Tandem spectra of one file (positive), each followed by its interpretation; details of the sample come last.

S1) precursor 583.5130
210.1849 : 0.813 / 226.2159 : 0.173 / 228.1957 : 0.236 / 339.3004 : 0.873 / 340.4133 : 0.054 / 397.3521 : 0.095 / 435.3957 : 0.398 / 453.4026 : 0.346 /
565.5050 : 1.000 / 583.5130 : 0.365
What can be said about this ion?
Precursor loses H2O to 565.5050. Formula candidates: C33H67N4O4+ 0.53. If right, neutral C33H66N4O4, [M+H]+. Under C33H67N4O4+: main product ions: 565.5050 C33H65N4O3+, 435.3957 C27H51N2O2+, 397.3521 C22H45N4O2+, 339.3004 C20H39N2O2+, 228.1957 C13H26NO2+, 226.2159 C14H28NO+, 210.1849 C13H24NO+. Retention 315 s.

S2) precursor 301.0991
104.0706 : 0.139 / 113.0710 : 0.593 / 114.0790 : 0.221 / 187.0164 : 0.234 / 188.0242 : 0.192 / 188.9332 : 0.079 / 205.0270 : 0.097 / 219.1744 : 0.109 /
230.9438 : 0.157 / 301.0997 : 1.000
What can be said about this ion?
By mass alone: 113.0710 C5H9N2O+, 104.0706 C4H10NO2+. Retention 379 s.

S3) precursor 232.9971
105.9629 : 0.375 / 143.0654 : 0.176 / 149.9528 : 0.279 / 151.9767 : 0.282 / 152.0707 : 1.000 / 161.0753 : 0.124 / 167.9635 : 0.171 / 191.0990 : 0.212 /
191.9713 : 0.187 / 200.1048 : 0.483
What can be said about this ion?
Likely inorganic or metal-containing ion. Confidence 0.80. Retention 380 s.

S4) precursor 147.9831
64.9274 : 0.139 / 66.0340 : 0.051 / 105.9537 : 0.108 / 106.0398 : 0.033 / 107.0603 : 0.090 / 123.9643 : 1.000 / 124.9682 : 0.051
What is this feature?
Likely inorganic or metal-containing ion. Confidence 0.80. Retention 664 s.

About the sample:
Organism: Equus quagga boehmi
MS platform: Q Exactive
Study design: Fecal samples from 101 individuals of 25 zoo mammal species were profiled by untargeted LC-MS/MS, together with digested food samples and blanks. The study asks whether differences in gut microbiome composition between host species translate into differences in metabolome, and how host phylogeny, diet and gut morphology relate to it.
Sample: method: LC-MS/MS, Q Exactive, DDA; extract: 50% methanol; material: feces
Data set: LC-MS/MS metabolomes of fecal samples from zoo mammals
Keywords: Feces
MassIVE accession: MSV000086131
